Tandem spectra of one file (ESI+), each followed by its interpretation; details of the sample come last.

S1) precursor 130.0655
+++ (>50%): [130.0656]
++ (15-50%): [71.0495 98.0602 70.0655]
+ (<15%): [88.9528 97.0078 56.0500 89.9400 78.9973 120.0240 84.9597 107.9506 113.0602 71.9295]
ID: Tentative composition C9H8N+. This ion alone may not settle the call. Elutes at 0.6 min.

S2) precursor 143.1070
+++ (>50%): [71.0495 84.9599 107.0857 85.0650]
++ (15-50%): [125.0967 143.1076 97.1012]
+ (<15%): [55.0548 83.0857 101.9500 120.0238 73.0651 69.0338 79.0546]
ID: Likely formula C8H14O2 ([M+H]+, ion C8H15O2+). Estimated probability 0.87. Elutes at 1.0 min.
Annotated peaks: m/z 55.0548 C4H7+ (C4H8O2 lost) | m/z 69.0338 C4H5O+ (C4H10O lost) | m/z 71.0495 C4H7O+ (C4H8O lost) | m/z 73.0651 C4H9O+ (C4H6O lost) | m/z 79.0546 C6H7+ (C2H8O2 lost) | m/z 83.0857 C6H11+ (C2H4O2 lost) | m/z 85.0650 C5H9O+ (C3H6O lost) | m/z 97.1012 C7H13+ (CH2O2 lost) | m/z 107.0857 C8H11+ (2 H2O lost) | m/z 125.0967 C8H13O+ (H2O lost) | m/z 143.1076 C8H15O2+ (precursor)

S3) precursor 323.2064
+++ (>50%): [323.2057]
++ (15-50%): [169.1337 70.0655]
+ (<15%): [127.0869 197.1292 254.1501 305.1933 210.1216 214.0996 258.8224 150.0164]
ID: Fragments with one fitting formula: 127.0869 C6H11N2O+, 70.0655 C4H8N+. Formula candidates: C16H27N4O3+ (score 0.11, explains 76%). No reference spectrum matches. Elutes at 1.3 min.

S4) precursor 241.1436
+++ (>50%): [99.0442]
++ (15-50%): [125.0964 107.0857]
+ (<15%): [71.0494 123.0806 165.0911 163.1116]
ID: Likely formula C13H20O4 ([M+H]+, ion C13H21O4+). Estimated probability 0.84. Elutes at 2.7 min.
Annotated peaks: m/z 71.0494 C4H7O+ | m/z 99.0442 C5H7O2+ | m/z 107.0857 C8H11+ | m/z 123.0806 C8H11O+ | m/z 125.0964 C8H13O+ | m/z 163.1116 C11H15O+ (C2H6O3 lost) | m/z 165.0911 C10H13O2+ (C3H8O2 lost)
Candidates for C13H20O4 [M+H]+, with the chance of each: 6,6-dimethylundecane-2,5,7,10-tetrone, CC(=O)CCC(=O)C(C)(C)C(=O)CCC(C)=O (in silico): 0.13 | tridecane-2,5,9,12-tetrone, CC(=O)CCC(=O)CCCC(=O)CCC(C)=O: 0.08 | CC12CCC3(OO1)C(C)(C)CCC(=O)C3(C)O2: 0.03 | not listed: 0.76

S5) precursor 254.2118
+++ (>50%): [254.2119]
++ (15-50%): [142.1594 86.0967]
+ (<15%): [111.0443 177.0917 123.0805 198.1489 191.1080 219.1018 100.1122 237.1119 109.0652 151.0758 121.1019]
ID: Tentative composition C15H28NO2+. Estimated probability 0.86. Elutes at 2.8 min.
Annotated peaks: m/z 86.0967 C5H12N+ | m/z 100.1122 C6H14N+ | m/z 109.0652 C7H9O+ | m/z 111.0443 C6H7O2+ | m/z 121.1019 C9H13+ | m/z 123.0805 C8H11O+ | m/z 142.1594 C9H20N+ | m/z 198.1489 C11H20NO2+ (C4H8 lost) | m/z 254.2119 C15H28NO2+ (precursor)

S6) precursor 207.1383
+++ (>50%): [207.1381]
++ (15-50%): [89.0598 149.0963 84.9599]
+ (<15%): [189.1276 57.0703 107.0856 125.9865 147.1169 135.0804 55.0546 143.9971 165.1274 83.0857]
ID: Likely formula C13H18O2 ([M+H]+, ion C13H19O2+). Estimated probability 0.79. Elutes at 3.1 min.
Annotated peaks: m/z 55.0546 C4H7+ | m/z 57.0703 C4H9+ | m/z 83.0857 C6H11+ | m/z 107.0856 C8H11+ | m/z 135.0804 C9H11O+ (C4H8O lost) | m/z 147.1169 C11H15+ (C2H4O2 lost) | m/z 149.0963 C10H13O+ (C3H6O lost) | m/z 165.1274 C11H17O+ (C2H2O lost) | m/z 189.1276 C13H17O+ (H2O lost) | m/z 207.1381 C13H19O2+ (precursor)

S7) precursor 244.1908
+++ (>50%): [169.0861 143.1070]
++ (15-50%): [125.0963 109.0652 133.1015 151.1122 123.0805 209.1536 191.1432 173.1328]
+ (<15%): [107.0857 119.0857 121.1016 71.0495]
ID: Likely formula C13H22O3 ([M+NH4]+, ion C13H26NO3+). Estimated probability 0.98. Elutes at 3.4 min.
Annotated peaks: m/z 71.0495 C4H7O+ | m/z 107.0857 C8H11+ | m/z 109.0652 C7H9O+ | m/z 119.0857 C9H11+ | m/z 121.1016 C9H13+ | m/z 123.0805 C8H11O+ | m/z 125.0963 C8H13O+ | m/z 133.1015 C10H13+ | m/z 143.1070 C8H15O2+ | m/z 151.1122 C10H15O+ (C3H11NO2 lost) | m/z 173.1328 C13H17+ (H9NO3 lost) | m/z 191.1432 C13H19O+ (2 H2O + NH3 lost) | m/z 209.1536 C13H21O2+ (H2O + NH3 lost)

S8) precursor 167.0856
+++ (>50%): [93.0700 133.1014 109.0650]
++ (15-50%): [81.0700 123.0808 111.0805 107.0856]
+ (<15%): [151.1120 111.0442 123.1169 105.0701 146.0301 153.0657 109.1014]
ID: No confident formula. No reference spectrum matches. Elutes at 3.5 min.

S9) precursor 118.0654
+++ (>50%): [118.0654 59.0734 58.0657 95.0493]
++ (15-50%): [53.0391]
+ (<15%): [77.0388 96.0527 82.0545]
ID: Composition C8H8N+; not identified further. Elutes at 4.0 min.

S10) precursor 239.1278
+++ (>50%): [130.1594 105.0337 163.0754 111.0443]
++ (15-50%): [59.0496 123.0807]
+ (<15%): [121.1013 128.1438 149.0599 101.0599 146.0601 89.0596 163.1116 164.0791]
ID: Likely formula C13H18O4 ([M+H]+, ion C13H19O4+). Estimated probability 0.84. Elutes at 4.5 min.
Annotated peaks: m/z 59.0496 C3H7O+ | m/z 89.0596 C4H9O2+ | m/z 101.0599 C5H9O2+ | m/z 105.0337 C7H5O+ | m/z 111.0443 C6H7O2+ | m/z 121.1013 C9H13+ | m/z 123.0807 C8H11O+ | m/z 149.0599 C9H9O2+ (C4H10O2 lost) | m/z 163.0754 C10H11O2+ (C3H8O2 lost) | m/z 163.1116 C11H15O+ (C2H4O3 lost)

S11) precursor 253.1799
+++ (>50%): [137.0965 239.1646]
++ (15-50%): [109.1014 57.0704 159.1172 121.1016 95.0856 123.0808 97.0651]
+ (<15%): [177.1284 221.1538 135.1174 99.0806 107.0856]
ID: Likely formula C15H24O3 ([M+H]+, ion C15H25O3+). Estimated probability 0.84. Elutes at 4.6 min.
Annotated peaks: m/z 57.0704 C4H9+ | m/z 95.0856 C7H11+ | m/z 97.0651 C6H9O+ | m/z 99.0806 C6H11O+ | m/z 107.0856 C8H11+ | m/z 109.1014 C8H13+ | m/z 121.1016 C9H13+ | m/z 123.0808 C8H11O+ | m/z 135.1174 C10H15+ | m/z 137.0965 C9H13O+ | m/z 159.1172 C12H15+ (C3H10O3 lost) | m/z 177.1284 C12H17O+ (C3H8O2 lost) | m/z 221.1538 C14H21O2+ (CH4O lost) | m/z 239.1646 C14H23O3+ (CH2 lost)

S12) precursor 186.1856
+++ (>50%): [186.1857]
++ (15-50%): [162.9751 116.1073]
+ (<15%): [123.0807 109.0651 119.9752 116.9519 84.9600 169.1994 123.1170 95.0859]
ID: Tentative composition C11H24NO+. Elutes at 4.7 min.

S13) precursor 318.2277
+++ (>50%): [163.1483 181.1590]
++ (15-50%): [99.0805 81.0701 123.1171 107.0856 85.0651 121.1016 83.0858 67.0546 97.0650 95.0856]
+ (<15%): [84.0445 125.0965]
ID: Likely formula C16H28O5 ([M+NH4]+, ion C16H32NO5+). Estimated probability 0.88. Elutes at 5.1 min.
Annotated peaks: m/z 67.0546 C5H7+ | m/z 81.0701 C6H9+ | m/z 83.0858 C6H11+ | m/z 85.0651 C5H9O+ | m/z 95.0856 C7H11+ | m/z 97.0650 C6H9O+ | m/z 99.0805 C6H11O+ | m/z 107.0856 C8H11+ | m/z 121.1016 C9H13+ | m/z 123.1171 C9H15+ | m/z 125.0965 C8H13O+ | m/z 163.1483 C12H19+ | m/z 181.1590 C12H21O+

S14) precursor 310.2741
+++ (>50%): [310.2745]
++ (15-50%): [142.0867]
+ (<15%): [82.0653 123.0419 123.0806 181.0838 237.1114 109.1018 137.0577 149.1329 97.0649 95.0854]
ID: Tentative composition C19H36NO2+. Estimated probability 0.74. Elutes at 5.4 min.
Annotated peaks: m/z 82.0653 C5H8N+ | m/z 95.0854 C7H11+ | m/z 97.0649 C6H9O+ | m/z 109.1018 C8H13+ | m/z 123.0806 C8H11O+ | m/z 142.0867 C7H12NO2+ | m/z 149.1329 C11H17+ | m/z 310.2745 C19H36NO2+ (precursor)

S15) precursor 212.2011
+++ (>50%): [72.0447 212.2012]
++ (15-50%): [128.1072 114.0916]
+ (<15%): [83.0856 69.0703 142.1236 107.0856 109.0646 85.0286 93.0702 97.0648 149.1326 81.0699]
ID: A weak lead: FA 11:1 amide of dimethylamine, C13H25NO, [M+H]+. Estimated probability 0.58. Elutes at 5.4 min.
Annotated peaks: m/z 69.0703 C5H9+ | m/z 72.0447 C3H6NO+ | m/z 81.0699 C6H9+ | m/z 83.0856 C6H11+ | m/z 93.0702 C7H9+ | m/z 97.0648 C6H9O+ | m/z 107.0856 C8H11+ | m/z 109.0646 C7H9O+ | m/z 114.0916 C6H12NO+ (C7H14 lost) | m/z 128.1072 C7H14NO+ (C6H12 lost) | m/z 142.1236 C8H16NO+ (C5H10 lost) | m/z 149.1326 C11H17+ (C2H9NO lost) | m/z 212.2012 C13H26NO+ (precursor)

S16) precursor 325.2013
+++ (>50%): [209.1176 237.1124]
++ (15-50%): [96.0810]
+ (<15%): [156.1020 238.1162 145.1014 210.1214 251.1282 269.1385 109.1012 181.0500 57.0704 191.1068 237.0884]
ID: Likely formula C18H28O5 ([M+H]+, ion C18H29O5+). Estimated probability 0.80. Elutes at 5.5 min.
Annotated peaks: m/z 57.0704 C4H9+ | m/z 109.1012 C8H13+ | m/z 145.1014 C11H13+ | m/z 181.0500 C9H9O4+ | m/z 191.1068 C12H15O2+ | m/z 209.1176 C12H17O3+ | m/z 237.1124 C13H17O4+ (C5H12O lost) | m/z 251.1282 C14H19O4+ (C4H10O lost) | m/z 269.1385 C14H21O5+ (C4H8 lost)

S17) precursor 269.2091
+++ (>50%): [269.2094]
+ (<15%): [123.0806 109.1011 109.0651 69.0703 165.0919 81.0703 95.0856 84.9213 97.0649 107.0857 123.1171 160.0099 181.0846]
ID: Composition C14H30NaO3+; not identified further. This ion alone may not settle the call. Elutes at 5.8 min.

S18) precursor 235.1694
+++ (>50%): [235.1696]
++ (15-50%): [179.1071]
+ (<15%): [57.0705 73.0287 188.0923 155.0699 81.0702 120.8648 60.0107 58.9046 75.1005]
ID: Likely 3,5-Ditert-butyl-4-hydroxybenzaldehyde, CC(C)(C)c1cc(C=O)cc(C(C)(C)C)c1O (C15H22O2, [M+H]+). Estimated probability 0.84. Elutes at 5.8 min.
Annotated peaks: m/z 57.0705 C4H9+ | m/z 73.0287 C3H5O2+ | m/z 81.0702 C6H9+ | m/z 179.1071 C11H15O2+ (C4H8 lost) | m/z 235.1696 C15H23O2+ (precursor)
Candidates for C15H22O2 [M+H]+, with the chance of each: 3,5-Ditert-butyl-4-hydroxybenzaldehyde, CC(C)(C)c1cc(C=O)cc(C(C)(C)C)c1O: 0.84 | 3,5-Di-tert-butylsalicylaldehyde, CC(C)(C)c1cc(C=O)c(O)c(C(C)(C)C)c1: 0.06 | not listed: 0.10

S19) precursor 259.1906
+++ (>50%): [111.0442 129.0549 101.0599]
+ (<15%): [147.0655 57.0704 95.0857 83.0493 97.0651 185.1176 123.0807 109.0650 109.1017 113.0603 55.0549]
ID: Likely Mono(2-ethylhexyl) adipate, CCCCC(CC)COC(=O)CCCCC(=O)O or a close isomer (C14H26O4, [M+H]+). Estimated probability 0.80. Elutes at 6.1 min.
Annotated peaks: m/z 55.0549 C4H7+ | m/z 57.0704 C4H9+ | m/z 83.0493 C5H7O+ | m/z 95.0857 C7H11+ | m/z 97.0651 C6H9O+ | m/z 101.0599 C5H9O2+ | m/z 109.0650 C7H9O+ | m/z 109.1017 C8H13+ | m/z 111.0442 C6H7O2+ | m/z 113.0603 C6H9O2+ | m/z 123.0807 C8H11O+ | m/z 129.0549 C6H9O3+ | m/z 147.0655 C6H11O4+ | m/z 185.1176 C10H17O3+ (C4H10O lost)
Candidates for C14H26O4 [M+H]+, with the chance of each: Mono(2-ethylhexyl) adipate, CCCCC(CC)COC(=O)CCCCC(=O)O: 0.39 | Diisobutyl adipate, CC(C)COC(=O)CCCCC(=O)OCC(C)C: 0.04 | not listed: 0.57

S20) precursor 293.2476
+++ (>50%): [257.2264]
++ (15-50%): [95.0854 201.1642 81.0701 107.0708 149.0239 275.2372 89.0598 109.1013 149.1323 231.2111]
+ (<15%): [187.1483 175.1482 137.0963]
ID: Likely formula C19H32O2 ([M+H]+, ion C19H33O2+). Estimated probability 0.84. Elutes at 6.4 min.
Annotated peaks: m/z 81.0701 C6H9+ | m/z 95.0854 C7H11+ | m/z 109.1013 C8H13+ | m/z 137.0963 C9H13O+ | m/z 149.1323 C11H17+ | m/z 175.1482 C13H19+ | m/z 231.2111 C17H27+ (C2H6O2 lost) | m/z 257.2264 C19H29+ (2 H2O lost) | m/z 275.2372 C19H31O+ (H2O lost)

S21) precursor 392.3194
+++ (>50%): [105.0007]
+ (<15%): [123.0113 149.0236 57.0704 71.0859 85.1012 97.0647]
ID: Fragments with one fitting formula: 85.1012 C6H13+, 71.0859 C5H11+, 57.0704 C4H9+. Formula candidates: C21H46NO3S+ (score 0.16, explains 94%). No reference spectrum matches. Elutes at 6.9 min.

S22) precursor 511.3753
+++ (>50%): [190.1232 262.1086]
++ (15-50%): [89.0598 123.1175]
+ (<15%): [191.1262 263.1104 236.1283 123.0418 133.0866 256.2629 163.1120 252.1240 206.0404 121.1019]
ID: Fragments with one fitting formula: 133.0866 C6H13O3+, 123.1175 C9H15+, 121.1019 C9H13+, 89.0598 C4H9O2+. No confident formula. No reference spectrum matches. Elutes at 7.1 min.

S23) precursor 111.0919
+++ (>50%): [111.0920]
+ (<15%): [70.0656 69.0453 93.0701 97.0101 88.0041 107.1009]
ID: Composition C6H11N2+; not identified further. A better scan would help confirm this. Elutes at 7.4 min.

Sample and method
Organism or sample type: Homo sapiens
Acquired on: Q Exactive
Study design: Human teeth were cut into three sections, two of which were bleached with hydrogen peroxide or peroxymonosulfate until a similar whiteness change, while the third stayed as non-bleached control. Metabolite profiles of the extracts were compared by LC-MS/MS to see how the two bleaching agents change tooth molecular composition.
This injection: material: tooth crown (enamel and dentin); method: C18 LC-MS/MS positive mode DDA, Q Exactive; treatment: no bleaching (control)
Data set: phase 3 300 human teeth samples
MassIVE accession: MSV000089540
